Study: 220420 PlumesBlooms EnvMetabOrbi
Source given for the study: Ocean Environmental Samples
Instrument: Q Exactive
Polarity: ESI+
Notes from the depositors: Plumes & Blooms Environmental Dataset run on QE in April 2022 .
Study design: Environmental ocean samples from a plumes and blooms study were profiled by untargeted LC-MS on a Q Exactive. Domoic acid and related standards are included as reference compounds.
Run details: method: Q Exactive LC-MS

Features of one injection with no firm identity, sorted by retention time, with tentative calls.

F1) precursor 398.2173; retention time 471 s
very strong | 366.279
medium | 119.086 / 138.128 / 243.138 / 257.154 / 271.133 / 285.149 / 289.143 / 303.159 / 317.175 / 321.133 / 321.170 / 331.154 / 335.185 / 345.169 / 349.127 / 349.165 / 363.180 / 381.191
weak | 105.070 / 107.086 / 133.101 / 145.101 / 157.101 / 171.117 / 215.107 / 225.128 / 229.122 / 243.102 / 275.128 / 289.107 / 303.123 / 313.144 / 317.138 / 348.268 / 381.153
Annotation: Ion C20H32NO7+, likely [M+NH4]+ of C20H28O7; structure open. Estimated probability 0.94.
Peaks:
  381.191 C20H29O7+
  363.180 C20H27O6+
  349.165 C19H25O6+
  345.169 C20H25O5+
  335.185 C19H27O5+
  331.154 C19H23O5+
  321.170 C18H25O5+
  321.133 C17H21O6+
  317.175 C19H25O4+
  317.138 C18H21O5+
  313.144 C19H21O4+
  303.159 C18H23O4+
  303.123 C17H19O5+
  289.143 C17H21O4+
  285.149 C18H21O3+
  271.133 C17H19O3+
  257.154 C17H21O2+
  215.107 C14H15O2+
  171.117 C13H15+
  157.101 C12H13+
  145.101 C11H13+
  133.101 C10H13+
  119.086 C9H11+
  107.086 C8H11+
  105.070 C8H9+

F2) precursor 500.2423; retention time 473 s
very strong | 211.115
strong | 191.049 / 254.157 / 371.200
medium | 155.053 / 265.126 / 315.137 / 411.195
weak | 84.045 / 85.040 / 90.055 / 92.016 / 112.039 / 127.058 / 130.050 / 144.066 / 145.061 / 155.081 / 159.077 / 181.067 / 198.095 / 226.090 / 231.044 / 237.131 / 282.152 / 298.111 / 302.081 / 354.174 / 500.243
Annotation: Mass differences fit C5H7NO3 to 371.200. Ranked ion formulas (unconfirmed): C23H38N3O7S+ (97% of fragment height). Top candidate: [M+H]+ of C23H37N3O7S. Under C23H38N3O7S+: main product ions: 411.195 C20H31N2O5S+, 371.200 C18H31N2O4S+, 315.137 C14H23N2O4S+, 265.126 C15H21O2S+, 254.157 C14H24NOS+, 226.090 C11H16NO2S+, 211.115 C12H19OS+, 198.095 C10H16NOS+, 159.077 C6H11N2O3+, 155.081 C7H11N2O2+, 155.053 C8H11OS+, 145.061 C5H9N2O3+, 144.066 C6H10NO3+, 130.050 C5H8NO3+, 92.016 C2H6NOS+, 84.045 C4H6NO+. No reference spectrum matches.

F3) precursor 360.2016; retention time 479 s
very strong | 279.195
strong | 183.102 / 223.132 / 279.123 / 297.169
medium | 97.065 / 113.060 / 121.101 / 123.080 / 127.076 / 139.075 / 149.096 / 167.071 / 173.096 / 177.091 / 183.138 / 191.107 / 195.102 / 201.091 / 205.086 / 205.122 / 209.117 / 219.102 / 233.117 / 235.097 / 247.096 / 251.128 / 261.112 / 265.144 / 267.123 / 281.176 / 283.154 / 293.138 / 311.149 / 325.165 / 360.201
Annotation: Best ion formula, uncertain: C17H30NO7+. Estimated probability 0.81.
Peaks:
  360.201 C17H30NO7+ precursor
  325.165 C17H25O6+
  311.149 C16H23O6+
  297.169 C16H25O5+
  293.138 C16H21O5+
  283.154 C15H23O5+
  279.123 C15H19O5+
  267.123 C14H19O5+
  265.144 C15H21O4+
  261.112 C15H17O4+
  251.128 C14H19O4+
  247.096 C14H15O4+
  233.117 C14H17O3+
  223.132 C13H19O3+
  209.117 C12H17O3+
  195.102 C11H15O3+
  191.107 C12H15O2+
  183.138 C11H19O2+
  183.102 C10H15O3+
  177.091 C11H13O2+
  173.096 C12H13O+
  167.071 C9H11O3+
  149.096 C10H13O+
  139.075 C8H11O2+
  127.076 C7H11O2+
  123.080 C8H11O+
  121.101 C9H13+
  113.060 C6H9O2+
  97.065 C6H9O+

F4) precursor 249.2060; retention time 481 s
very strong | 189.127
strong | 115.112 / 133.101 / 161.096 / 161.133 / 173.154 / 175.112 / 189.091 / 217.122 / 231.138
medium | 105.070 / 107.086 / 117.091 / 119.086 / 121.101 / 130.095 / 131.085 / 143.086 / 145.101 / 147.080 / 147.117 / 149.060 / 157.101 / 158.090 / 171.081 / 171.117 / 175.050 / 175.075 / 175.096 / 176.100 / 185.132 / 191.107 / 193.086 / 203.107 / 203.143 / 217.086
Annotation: Ion formula C13H29O4+; adduct and structure open. This scan alone may not settle the call. Much of the strong signal is not assigned to this ion.

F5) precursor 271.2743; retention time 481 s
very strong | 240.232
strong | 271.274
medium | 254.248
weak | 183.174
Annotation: [M+H]+ of C16H34N2O; a weak lead is N-[3-(methylamino)propyl]dodecanamide, CCCCCCCCCCCC(=O)NCCCNC or something close to it. Estimated probability 0.67.
Possible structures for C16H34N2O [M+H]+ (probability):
  N-[3-(methylamino)propyl]dodecanamide, CCCCCCCCCCCC(=O)NCCCNC (0.67)
  other (0.33)
Peaks:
  271.274 C16H35N2O+ precursor
  254.248 C16H32NO+
  240.232 C15H30NO+

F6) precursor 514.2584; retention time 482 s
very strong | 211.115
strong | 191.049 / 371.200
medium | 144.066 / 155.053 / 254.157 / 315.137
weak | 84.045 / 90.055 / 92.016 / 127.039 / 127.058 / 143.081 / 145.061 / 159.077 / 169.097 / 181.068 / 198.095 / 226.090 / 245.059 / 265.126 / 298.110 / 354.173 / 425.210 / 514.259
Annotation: Ranked ion formulas (unconfirmed): C24H40N3O7S+ (100% of fragment height). Top candidate: [M+H]+ of C24H39N3O7S. Under C24H40N3O7S+: assigned ions: 425.210 C21H33N2O5S+, 371.200 C18H31N2O4S+, 315.137 C14H23N2O4S+, 265.126 C15H21O2S+, 254.157 C14H24NOS+, 211.115 C12H19OS+, 198.095 C10H16NOS+, 169.097 C8H13N2O2+, 155.053 C8H11OS+, 145.061 C5H9N2O3+, 144.066 C6H10NO3+, 92.016 C2H6NOS+, 84.045 C4H6NO+. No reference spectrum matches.

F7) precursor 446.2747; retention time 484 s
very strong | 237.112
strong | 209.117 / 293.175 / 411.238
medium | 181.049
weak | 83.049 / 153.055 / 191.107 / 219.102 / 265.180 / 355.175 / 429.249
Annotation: Ion C22H40NO8+, likely [M+NH4]+ of C22H36O8; structure open. Estimated probability 0.81.
Peaks:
  411.238 C22H35O7+
  237.112 C13H17O4+
  219.102 C13H15O3+
  209.117 C12H17O3+
  191.107 C12H15O2+
  181.049 C9H9O4+

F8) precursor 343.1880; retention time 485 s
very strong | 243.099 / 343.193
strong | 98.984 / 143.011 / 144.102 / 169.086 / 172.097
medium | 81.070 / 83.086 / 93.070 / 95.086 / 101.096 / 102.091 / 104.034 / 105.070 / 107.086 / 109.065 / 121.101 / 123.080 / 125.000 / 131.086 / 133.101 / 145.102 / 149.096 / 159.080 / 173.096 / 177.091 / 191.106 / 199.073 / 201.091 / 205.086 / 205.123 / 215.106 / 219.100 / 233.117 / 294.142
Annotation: Small ions: 172.097 C8H14NO3+, 169.086 C9H13O3+, 149.096 C10H13O+, 145.102 C11H13+, 144.102 C7H14NO2+, 133.101 C10H13+, 131.086 C10H11+, 123.080 C8H11O+, 121.101 C9H13+, 109.065 C7H9O+, 107.086 C8H11+, 105.070 C8H9+, 104.034 C3H6NO3+, 102.091 C5H12NO+, 101.096 C6H13O+, 95.086 C7H11+, 93.070 C7H9+, 83.086 C6H11+, 81.070 C6H9+. No formula scored well. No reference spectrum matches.

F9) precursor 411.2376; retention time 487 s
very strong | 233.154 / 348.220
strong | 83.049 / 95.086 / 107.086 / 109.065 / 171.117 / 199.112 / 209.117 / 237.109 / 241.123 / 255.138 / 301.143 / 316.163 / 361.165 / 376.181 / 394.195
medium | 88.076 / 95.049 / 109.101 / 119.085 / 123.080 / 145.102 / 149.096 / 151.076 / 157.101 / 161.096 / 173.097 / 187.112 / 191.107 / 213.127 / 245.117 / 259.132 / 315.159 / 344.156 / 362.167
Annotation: Best ion formula, uncertain: C22H35O7+. Estimated probability 0.57.
Peaks:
  315.159 C19H23O4+
  233.154 C15H21O2+
  213.127 C15H17O+
  209.117 C12H17O3+
  199.112 C14H15O+
  191.107 C12H15O2+
  187.112 C13H15O+
  173.097 C12H13O+
  171.117 C13H15+
  161.096 C11H13O+
  157.101 C12H13+
  151.076 C9H11O2+
  149.096 C10H13O+
  145.102 C11H13+
  123.080 C8H11O+
  119.085 C9H11+
  109.101 C8H13+
  109.065 C7H9O+
  107.086 C8H11+
  95.086 C7H11+
  95.049 C6H7O+
  83.049 C5H7O+

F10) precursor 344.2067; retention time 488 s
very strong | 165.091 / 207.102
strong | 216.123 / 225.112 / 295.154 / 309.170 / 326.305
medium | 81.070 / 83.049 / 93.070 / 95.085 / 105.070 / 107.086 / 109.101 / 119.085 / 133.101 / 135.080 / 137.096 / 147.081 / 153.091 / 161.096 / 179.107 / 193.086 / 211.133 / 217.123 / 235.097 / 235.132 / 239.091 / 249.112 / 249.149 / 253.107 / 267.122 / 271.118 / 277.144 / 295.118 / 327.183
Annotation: Ion formula C17H30NO6+; adduct and structure open. This scan alone may not settle the call. Estimated probability 0.98.
Peaks:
  309.170 C17H25O5+
  295.154 C16H23O5+
  277.144 C16H21O4+
  271.118 C13H19O6+
  267.122 C14H19O5+
  249.149 C15H21O3+
  249.112 C14H17O4+
  235.132 C14H19O3+
  225.112 C12H17O4+
  217.123 C14H17O2+
  216.123 C10H18NO4+
  211.133 C12H19O3+
  179.107 C11H15O2+
  165.091 C10H13O2+
  161.096 C11H13O+
  153.091 C9H13O2+
  147.081 C10H11O+
  137.096 C9H13O+
  135.080 C9H11O+
  133.101 C10H13+
  119.085 C9H11+
  109.101 C8H13+
  107.086 C8H11+
  105.070 C8H9+
  95.085 C7H11+
  93.070 C7H9+
  83.049 C5H7O+
  81.070 C6H9+

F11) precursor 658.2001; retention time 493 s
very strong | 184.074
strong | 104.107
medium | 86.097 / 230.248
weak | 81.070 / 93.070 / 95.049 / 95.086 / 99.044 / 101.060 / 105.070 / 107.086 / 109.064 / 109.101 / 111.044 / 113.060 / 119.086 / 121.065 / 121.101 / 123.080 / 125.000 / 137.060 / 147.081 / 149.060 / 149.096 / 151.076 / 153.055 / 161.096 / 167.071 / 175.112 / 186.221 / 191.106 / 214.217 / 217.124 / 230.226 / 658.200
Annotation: Small ions: 104.107 C5H14NO+, 95.086 C7H11+, 95.049 C6H7O+, 86.097 C5H12N+, 81.070 C6H9+. Commonly read as 104.107 (choline), though other structures fit. No formula scored well. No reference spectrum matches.

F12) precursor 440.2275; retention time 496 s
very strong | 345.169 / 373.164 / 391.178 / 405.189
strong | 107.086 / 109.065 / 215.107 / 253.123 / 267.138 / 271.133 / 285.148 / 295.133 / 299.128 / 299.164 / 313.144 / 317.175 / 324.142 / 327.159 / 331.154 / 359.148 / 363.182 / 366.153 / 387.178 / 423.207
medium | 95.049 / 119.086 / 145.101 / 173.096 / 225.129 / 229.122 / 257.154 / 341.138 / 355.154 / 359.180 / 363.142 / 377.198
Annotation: Ion C22H34NO8+, likely [M+NH4]+ of C22H30O8; structure open. Estimated probability 0.95.
Peaks:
  373.164 C21H25O6+
  359.148 C20H23O6+
  355.154 C21H23O5+
  345.169 C20H25O5+
  341.138 C20H21O5+
  331.154 C19H23O5+
  327.159 C20H23O4+
  317.175 C19H25O4+
  313.144 C19H21O4+
  299.164 C19H23O3+
  295.133 C19H19O3+
  257.154 C17H21O2+
  229.122 C15H17O2+
  215.107 C14H15O2+
  173.096 C12H13O+
  145.101 C11H13+
  119.086 C9H11+
  109.065 C7H9O+
  107.086 C8H11+
  95.049 C6H7O+

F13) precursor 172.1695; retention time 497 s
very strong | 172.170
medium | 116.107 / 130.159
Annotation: Ion C10H22NO+, likely [M+H]+ of C10H21NO; structure open. Likely class: Carboxylic acids and derivatives. Estimated probability 0.99.
Possible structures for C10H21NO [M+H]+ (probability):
  N,N-Dibutylacetamide, CCCCN(CCCC)C(C)=O (0.39)
  other (0.61)
Peaks:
  172.170 C10H22NO+ precursor
  130.159 C8H20N+
  116.107 C6H14NO+

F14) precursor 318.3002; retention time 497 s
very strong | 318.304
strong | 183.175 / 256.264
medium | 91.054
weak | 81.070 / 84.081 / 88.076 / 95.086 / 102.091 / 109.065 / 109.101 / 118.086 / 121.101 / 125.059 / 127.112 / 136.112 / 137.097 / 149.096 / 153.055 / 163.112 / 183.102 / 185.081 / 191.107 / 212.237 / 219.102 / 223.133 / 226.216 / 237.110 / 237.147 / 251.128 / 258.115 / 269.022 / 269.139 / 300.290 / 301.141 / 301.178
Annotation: Mass differences fit H2O to 300.290. Ranked ion formulas (unconfirmed): C18H40NO3+ (61% of fragment height). Under C18H40NO3+: fragments: 300.290 C18H38NO2+, 256.264 C16H34NO+, 212.237 C14H30N+, 136.112 C9H14N+, 127.112 C8H15O+, 118.086 C5H12NO2+, 109.101 C8H13+, 109.065 C7H9O+, 102.091 C5H12NO+, 95.086 C7H11+, 91.054 C7H7+, 88.076 C4H10NO+, 84.081 C5H10N+, 81.070 C6H9+. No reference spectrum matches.

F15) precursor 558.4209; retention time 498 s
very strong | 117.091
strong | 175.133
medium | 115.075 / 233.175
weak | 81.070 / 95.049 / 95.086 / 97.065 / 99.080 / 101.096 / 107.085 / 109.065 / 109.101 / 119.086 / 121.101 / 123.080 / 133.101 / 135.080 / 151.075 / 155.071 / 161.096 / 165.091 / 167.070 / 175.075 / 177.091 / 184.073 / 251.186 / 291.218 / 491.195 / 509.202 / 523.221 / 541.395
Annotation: Tentatively PPG (9), CC(O)COC(C)COC(C)COC(C)COC(C)COC(C)COC(C)COC(C)COC(C)CO (C27H56O10, [M+NH4]+). Likely class: Organooxygen compounds. Estimated probability 0.64.
Possible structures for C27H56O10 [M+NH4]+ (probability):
  PPG (9), CC(O)COC(C)COC(C)COC(C)COC(C)COC(C)COC(C)COC(C)COC(C)CO (0.64)
  other (0.36)
Peaks:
  233.175 C12H25O4+
  175.133 C9H19O3+
  117.091 C6H13O2+
  115.075 C6H11O2+
  99.080 C6H11O+
  97.065 C6H9O+
